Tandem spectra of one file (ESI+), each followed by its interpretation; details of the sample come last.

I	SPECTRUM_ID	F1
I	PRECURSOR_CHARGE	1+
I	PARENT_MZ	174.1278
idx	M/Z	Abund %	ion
1	174.128	100	precursor
2	132.081	44	C9H10N+ (loss of C3H6)
3	118.066	13	C8H8N+ (loss of C4H8)
4	159.104	11	C11H13N+•
5	145.089	9	C10H11N+•
6	144.081	6	C10H10N+ (loss of C2H6)
7	158.097	5	C11H12N+ (loss of CH4)
8	146.097	3	C10H12N+ (loss of C2H4)
9	106.065	3	C7H8N+ (loss of C5H8)
END
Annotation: [M+H]+ of C12H15N, probably 2,2,4-Trimethyl-1,2-dihydroquinoline, CC1=CC(C)(C)Nc2ccccc21. Class: Quinolines and derivatives. RT 674 s. Energy setting: 30.
Chance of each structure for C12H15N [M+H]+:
  2,2,4-Trimethyl-1,2-dihydroquinoline, CC1=CC(C)(C)Nc2ccccc21, p=88%
  other, p=12%

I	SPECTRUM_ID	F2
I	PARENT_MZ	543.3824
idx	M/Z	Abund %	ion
1	81.071	100	C6H9+
2	95.086	85	C7H11+
3	69.071	64	C5H9+
4	109.102	59	C8H13+
5	102.038	54	C4H8NS+
6	149.074	46	C5H13N2OS+
7	83.086	43	C6H11+
8	67.055	40	C5H7+
9	413.318	39	C26H41N2O2+ (loss of C3H14O3S)
10	72.045	37	C3H6NO+
END
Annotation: Ion formula probably C29H55N2O5S+. The call may need more than this one scan. The spectrum may be mixed. RT 652 s. Energy setting: 30.
Chance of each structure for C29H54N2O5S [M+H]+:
  CCCCCCCCC=CCCCCCCCC(=O)SCCNC(=O)CCNC(=O)C(O)C(C)(C)CO (in silico), p=12%
  other, p=88%

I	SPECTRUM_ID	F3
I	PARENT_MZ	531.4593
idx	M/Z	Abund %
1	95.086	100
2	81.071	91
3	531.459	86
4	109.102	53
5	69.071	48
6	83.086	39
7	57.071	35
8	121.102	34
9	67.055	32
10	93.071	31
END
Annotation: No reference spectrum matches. No formula scored well. By mass alone: 121.102 C9H13+, 109.102 C8H13+, 95.086 C7H11+, 93.071 C7H9+, 83.086 C6H11+, 81.071 C6H9+, 69.071 C5H9+, 67.055 C5H7+, 57.071 C4H9+. RT 674 s. Energy setting: 30.

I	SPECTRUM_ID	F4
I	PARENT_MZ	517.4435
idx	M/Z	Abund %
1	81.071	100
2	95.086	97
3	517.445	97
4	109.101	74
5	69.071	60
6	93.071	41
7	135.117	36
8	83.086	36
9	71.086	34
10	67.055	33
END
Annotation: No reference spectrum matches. No formula scored well. By mass alone: 135.117 C10H15+, 109.101 C8H13+, 95.086 C7H11+, 93.071 C7H9+, 83.086 C6H11+, 81.071 C6H9+, 71.086 C5H11+, 69.071 C5H9+, 67.055 C5H7+. RT 662 s. Energy setting: 30.

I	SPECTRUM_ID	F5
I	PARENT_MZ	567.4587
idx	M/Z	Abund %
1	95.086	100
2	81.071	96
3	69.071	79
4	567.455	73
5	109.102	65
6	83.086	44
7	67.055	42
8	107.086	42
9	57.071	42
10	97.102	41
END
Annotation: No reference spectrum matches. No formula scored well. By mass alone: 109.102 C8H13+, 107.086 C8H11+, 97.102 C7H13+, 95.086 C7H11+, 83.086 C6H11+, 81.071 C6H9+, 69.071 C5H9+, 67.055 C5H7+, 57.071 C4H9+. RT 663 s. Energy setting: 30.

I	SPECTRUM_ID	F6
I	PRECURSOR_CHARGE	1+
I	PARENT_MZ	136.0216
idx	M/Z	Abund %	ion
1	136.022	100	precursor
2	109.011	2	C6H5S+ (loss of HCN)
3	105.853	1
END
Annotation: Ion formula probably C7H6NS+. Possibly formed in the source. RT 639 s. Energy setting: 30.

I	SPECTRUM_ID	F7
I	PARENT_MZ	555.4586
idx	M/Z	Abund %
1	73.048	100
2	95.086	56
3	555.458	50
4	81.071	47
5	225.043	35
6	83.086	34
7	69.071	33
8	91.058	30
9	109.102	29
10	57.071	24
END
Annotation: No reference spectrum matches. No formula scored well. By mass alone: 109.102 C8H13+, 95.086 C7H11+, 83.086 C6H11+, 81.071 C6H9+, 69.071 C5H9+, 57.071 C4H9+. The spectrum may be mixed. RT 657 s. Energy setting: 30.

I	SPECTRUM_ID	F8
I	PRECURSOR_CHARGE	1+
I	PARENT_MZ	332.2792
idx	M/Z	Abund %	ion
1	121.102	100	C9H13+
2	139.112	90	C9H15O+ (loss of C9H23NO3)
3	203.128	48
4	164.978	33
5	93.071	26	C7H9+
6	69.071	20	C5H9+
7	81.071	18	C6H9+
8	165.027	17
9	97.065	17	C6H9O+
10	287.006	15
END
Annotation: [M+NH4]+ of C18H34O4, probably Dibutyl sebacate, CCCCOC(=O)CCCCCCCCC(=O)OCCCC. Class: Fatty Acyls. Another ion of the same compound would help confirm this. RT 632 s. Energy setting: 30.

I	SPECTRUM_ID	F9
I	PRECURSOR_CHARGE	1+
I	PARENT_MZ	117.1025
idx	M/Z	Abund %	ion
1	74.097	100	C4H12N+ (loss of HNCO)
2	72.045	67	C3H6NO+ (loss of C2H7N)
3	100.076	56	C5H10NO+ (loss of NH3)
4	117.103	17	precursor
END
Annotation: [M+H]+ of C5H12N2O, probably 1,1-diethylurea, CCN(CC)C(N)=O. Class: Organic carbonic acids and derivatives. RT 678 s. Energy setting: 30.
Chance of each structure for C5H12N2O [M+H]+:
  1,1-diethylurea, CCN(CC)C(N)=O, p=75%
  other, p=25%

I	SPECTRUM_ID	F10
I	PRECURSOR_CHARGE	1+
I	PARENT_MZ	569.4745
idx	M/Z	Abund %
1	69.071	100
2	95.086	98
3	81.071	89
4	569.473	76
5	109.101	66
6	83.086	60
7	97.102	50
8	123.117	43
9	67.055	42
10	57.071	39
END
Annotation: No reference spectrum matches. No formula scored well. By mass alone: 123.117 C9H15+, 109.101 C8H13+, 97.102 C7H13+, 95.086 C7H11+, 83.086 C6H11+, 81.071 C6H9+, 69.071 C5H9+, 67.055 C5H7+. RT 663 s. Energy setting: 30.

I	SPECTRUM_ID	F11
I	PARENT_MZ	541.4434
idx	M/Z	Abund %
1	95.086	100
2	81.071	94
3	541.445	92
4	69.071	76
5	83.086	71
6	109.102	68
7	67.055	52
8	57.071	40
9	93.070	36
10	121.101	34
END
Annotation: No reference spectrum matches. No formula scored well. By mass alone: 121.101 C9H13+, 109.102 C8H13+, 95.086 C7H11+, 93.070 C7H9+, 83.086 C6H11+, 81.071 C6H9+, 69.071 C5H9+, 67.055 C5H7+, 57.071 C4H9+. RT 674 s. Energy setting: 30.

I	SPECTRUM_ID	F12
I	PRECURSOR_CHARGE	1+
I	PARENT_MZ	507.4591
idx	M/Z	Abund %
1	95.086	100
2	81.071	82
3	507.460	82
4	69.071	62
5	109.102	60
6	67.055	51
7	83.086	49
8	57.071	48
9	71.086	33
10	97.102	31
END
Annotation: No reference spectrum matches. Formula candidates: C33H63OS+ (score 0.42, explains 100%). By mass alone: 109.102 C8H13+, 97.102 C7H13+, 95.086 C7H11+, 83.086 C6H11+, 81.071 C6H9+, 71.086 C5H11+, 69.071 C5H9+, 67.055 C5H7+, 57.071 C4H9+. RT 662 s. Energy setting: 30.

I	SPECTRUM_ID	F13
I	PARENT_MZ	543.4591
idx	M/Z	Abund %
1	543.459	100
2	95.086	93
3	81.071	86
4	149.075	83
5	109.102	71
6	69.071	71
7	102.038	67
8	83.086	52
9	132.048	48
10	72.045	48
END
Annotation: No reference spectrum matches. No formula scored well. By mass alone: 109.102 C8H13+, 95.086 C7H11+, 83.086 C6H11+, 81.071 C6H9+, 72.045 C3H6NO+, 69.071 C5H9+. RT 650 s. Energy setting: 30.

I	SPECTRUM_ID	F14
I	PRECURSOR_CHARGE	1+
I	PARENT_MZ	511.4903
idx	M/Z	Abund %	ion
1	57.071	100	C4H9+
2	69.071	96	C5H9+
3	71.086	78	C5H11+
4	511.492	74	precursor
5	83.086	58	C6H11+
6	97.102	43	C7H13+
7	55.055	38	C4H7+
8	81.071	34	C6H9+
9	85.102	31	C6H13+
10	95.086	23	C7H11+
END
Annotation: Ion formula probably C33H67OS+. RT 667 s. Energy setting: 30.

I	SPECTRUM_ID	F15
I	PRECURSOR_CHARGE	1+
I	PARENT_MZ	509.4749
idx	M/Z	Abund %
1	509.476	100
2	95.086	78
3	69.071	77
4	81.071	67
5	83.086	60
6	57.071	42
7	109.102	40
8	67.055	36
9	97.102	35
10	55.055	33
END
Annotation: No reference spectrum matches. Formula candidates: C33H65OS+ (score 0.36, explains 89%). By mass alone: 109.102 C8H13+, 97.102 C7H13+, 95.086 C7H11+, 83.086 C6H11+, 81.071 C6H9+, 69.071 C5H9+, 57.071 C4H9+, 55.055 C4H7+. RT 631 s. Energy setting: 30.

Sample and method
Organism: Homo sapiens
MS platform: Thermo Q Exactive Orbitrap
Run details: time: 24 h; material: cultured cells; method: positive mode, reversed phase; strain: T24 bladder cancer cell line; chromatography: Reversed phase; Acquity UPLC HSS T3 (150 x 2.1mm,1.8um); sample source: T24 cells
Study: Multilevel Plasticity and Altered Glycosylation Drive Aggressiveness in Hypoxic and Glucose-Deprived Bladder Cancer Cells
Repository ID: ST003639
